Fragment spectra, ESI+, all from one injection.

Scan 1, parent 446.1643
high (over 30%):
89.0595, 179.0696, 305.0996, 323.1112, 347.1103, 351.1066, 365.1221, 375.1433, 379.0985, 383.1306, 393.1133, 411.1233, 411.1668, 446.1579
By mass alone: 89.0595 C4H9O2+. Retention time: 252 s.

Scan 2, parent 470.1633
high (over 30%):
269.1149, 301.1054 [C17H17O5+ loss of C4H11NO6], 311.1259 [C19H19O4+ loss of C2H9NO7], 347.1113 [C18H19O7+ loss of C3H9NO4], 357.1319 [C20H21O6+ loss of CH7NO5], 371.1483, 389.1194, 389.1618, 407.1277, 417.1118, 417.1558, 435.1137, 435.1724, 453.1857
Best ion formula, uncertain: C21H28NO11+. Retention time: 275 s.

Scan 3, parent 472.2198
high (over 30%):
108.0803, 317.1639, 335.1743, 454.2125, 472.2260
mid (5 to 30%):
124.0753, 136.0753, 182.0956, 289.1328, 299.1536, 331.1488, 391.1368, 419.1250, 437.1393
By mass alone: 136.0753 C8H10NO+, 124.0753 C7H10NO+, 108.0803 C7H10N+. Retention time: 271 s.

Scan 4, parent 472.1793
high (over 30%):
243.1003 [C15H15O3+], 289.1052 [C16H17O5+ loss of C5H13NO6], 304.1163 [C16H18NO5+ loss of C5H12O6], 331.1529 [C19H23O5+ loss of C2H7NO6], 345.1322 [C19H21O6+ loss of C2H9NO5], 373.1258 [C20H21O7+ loss of CH9NO4], 377.1208 [C19H21O8+ loss of C2H9NO3], 391.1337, 391.1748, 401.1577, 419.1233, 419.1811, 423.1247, 437.1387
Best ion formula, uncertain: C21H30NO11+. Retention time: 283 s.

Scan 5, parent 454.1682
high (over 30%):
359.1108 [C19H19O7+ loss of C2H9NO3], 373.1230, 373.1682, 391.1338, 401.1199, 401.1651 [C18H27NO9+•], 419.1245, 419.1709, 437.1371
mid (5 to 30%):
313.1043, 313.1419 [C19H21O4+ loss of C2H7NO6], 329.1352, 345.1326 [C19H21O6+ loss of C2H7NO4], 355.1524
Best ion formula, uncertain: C21H28NO10+. This scan alone may not settle the call. Retention time: 264 s.

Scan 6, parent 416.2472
high (over 30%):
89.0594 [C4H9O2+], 117.0541 [C5H9O3+]
mid (5 to 30%):
133.0853 [C6H13O3+], 161.0806 [C7H13O4+], 177.1115 [C8H17O4+], 335.1109, 353.1216, 363.1430, 381.1162, 381.1538, 399.2178
low (up to 5%):
303.1212, 335.1475, 363.1049
Tentatively COC(=O)COCCOCCOCCOCCOCCOCCOCCO or a related isomer (C17H34O10, [M+NH4]+). Retention time: 257 s.
Chance of each structure for C17H34O10 [M+NH4]+: COC(=O)COCCOCCOCCOCCOCCOCCOCCO, p=38%; something else, p=62%

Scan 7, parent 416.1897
high (over 30%):
303.1212 [C17H19O5+ loss of C2H11NO4], 317.1368 [C18H21O5+ loss of CH9NO4], 321.0993, 321.1255, 335.1102 [C17H19O7+ loss of C2H11NO2], 335.1478 [C18H23O6+ loss of CH7NO3], 353.1205 [C17H21O8+ loss of C2H9NO], 363.1049, 363.1428 [C19H23O7+ loss of 2 H2O + NH3], 381.1156, 381.1534 [C19H25O8+ loss of H2O + NH3], 399.1218
mid (5 to 30%):
275.1241, 293.1004
Ion C19H30NO9+, likely [M+NH4]+ of C19H26O9; structure open. Retention time: 262 s.

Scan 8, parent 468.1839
high (over 30%):
125.0593 [C7H9O2+], 285.1107 [C17H17O4+ loss of C5H13NO6], 341.1379 [C20H21O5+ loss of C2H9NO5], 369.1312 [C21H21O6+ loss of CH9NO4], 373.1270 [C20H21O7+ loss of C2H9NO3], 387.1419 [C21H23O7+ loss of CH7NO3], 405.1540, 415.1367 [C22H23O8+ loss of 2 H2O + NH3], 415.1783, 433.1502, 451.1602
mid (5 to 30%):
175.0751 [C11H11O2+], 299.1265 [C18H19O4+ loss of C4H11NO6], 355.1171 [C20H19O6+ loss of C2H11NO4]
Best ion formula, uncertain: C22H30NO10+. Retention time: 255 s.

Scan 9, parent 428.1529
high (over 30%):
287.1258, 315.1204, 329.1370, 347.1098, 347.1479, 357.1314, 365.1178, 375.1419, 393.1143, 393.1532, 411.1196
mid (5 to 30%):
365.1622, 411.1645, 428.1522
Ion C19H26NO10+, likely [M+NH4]+ of C19H22O10; structure open. Retention time: 268 s.

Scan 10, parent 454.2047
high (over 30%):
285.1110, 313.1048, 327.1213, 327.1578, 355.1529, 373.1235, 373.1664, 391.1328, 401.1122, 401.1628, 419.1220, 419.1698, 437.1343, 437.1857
Ion C22H32NO9+, likely [M+NH4]+ of C22H28O9; structure open. Retention time: 276 s.

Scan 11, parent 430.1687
high (over 30%):
317.1004 [C17H17O6+ loss of C2H11NO4], 331.1523, 335.1107 [C17H19O7+ loss of C2H9NO3], 349.1266 [C18H21O7+ loss of CH7NO3], 367.1376 [C18H23O8+ loss of CH5NO2], 377.1170, 377.1619, 381.1155 [C18H21O9+ loss of CH7NO], 395.1273, 395.1699, 413.1418 [C19H25O10+ loss of NH3]
mid (5 to 30%):
289.1050 [C16H17O5+ loss of C3H11NO5], 307.1162 [C16H19O6+ loss of C3H9NO4], 363.1041
Ion C19H28NO10+, likely [M+NH4]+ of C19H24O10; structure open. Retention time: 278 s.

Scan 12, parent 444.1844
high (over 30%):
303.1205 [C17H19O5+ loss of C3H11NO5], 317.1364 [C18H21O5+ loss of C2H9NO5], 331.1156 [C18H19O6+ loss of C2H11NO4], 345.1316 [C19H21O6+ loss of CH9NO4], 349.1278 [C18H21O7+ loss of C2H9NO3], 363.1426 [C19H23O7+ loss of CH7NO3], 381.1586, 391.1356, 409.1487 [C20H25O9+ loss of H2O + NH3]
mid (5 to 30%):
285.1107 [C17H17O4+ loss of C3H13NO6], 349.0897 [C17H17O8+ loss of C3H13NO2], 363.1044, 395.1362, 427.1685
Ion formula C20H30NO10+; adduct and structure open. This scan alone may not settle the call. Retention time: 272 s.

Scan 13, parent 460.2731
high (over 30%):
89.0594 [C4H9O2+ from *CCOCCO], 117.0541 [C5H9O3+]
mid (5 to 30%):
133.0853 [C6H13O3+ from *CCOCCOCCO], 161.0803 [C7H13O4+], 177.1112 [C8H17O4+ from *CCOCCOCCOCCO]
low (up to 5%):
87.0438, 131.0698, 249.1328, 347.1121, 365.1215, 379.1385, 407.1276, 425.1438, 443.2463 [C19H39O11+ loss of NH3]
[M+NH4]+ of C19H38O11, probably COC(=O)COCCOCCOCCOCCOCCOCCOCCOCCO. Retention time: 272 s.
Chance of each structure for C19H38O11 [M+NH4]+: COC(=O)COCCOCCOCCOCCOCCOCCOCCOCCO, p=74%; O=C(O)CCOCCOCCOCCOCCOCCOCCOCCOCCO, p=5%; something else, p=21%

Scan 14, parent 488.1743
high (over 30%):
109.0643 [C7H9O+], 155.0692 [C8H11O3+], 161.0586 [C10H9O2+], 221.0796 [C12H13O4+], 261.1119 [C15H17O4+], 347.1109 [C18H19O7+ loss of C3H11NO5], 371.1481, 375.1431 [C20H23O7+ loss of CH7NO5], 379.1369 [C19H23O8+ loss of C2H7NO4], 393.1161 [C19H21O9+ loss of C2H9NO3], 407.1326 [C20H23O9+ loss of CH7NO3], 435.1176, 435.1709 [C18H29NO11+•], 453.1775
Best ion formula, uncertain: C21H30NO12+. Retention time: 260 s.

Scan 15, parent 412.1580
high (over 30%):
271.1306, 331.1158 [C18H19O6+ loss of CH7NO3], 331.1524, 349.1266 [C18H21O7+ loss of CH5NO2], 359.1106 [C19H19O7+ loss of 2 H2O + NH3], 359.1484, 377.1210 [C19H21O8+ loss of H2O + NH3], 377.1588, 395.1277, 412.1546 [C19H26NO9+ (precursor)]
mid (5 to 30%):
285.1104 [C17H17O4+ loss of C2H9NO5], 289.1054 [C16H17O5+ loss of C3H9NO4], 341.1350, 395.1702
Ion C19H26NO9+, likely [M+NH4]+ of C19H22O9; structure open. Retention time: 260 s.

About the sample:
Source given for the study: environmental samples
MS platform: Q Exactive
Sample metadata: material: soil dissolved organic matter; setting: Amazon rain-forest soil; extract: solid phase extraction (PPL), methanol; method: C18 reverse phase, positive mode, Q Exactive
Title: Soil DOM
Tags: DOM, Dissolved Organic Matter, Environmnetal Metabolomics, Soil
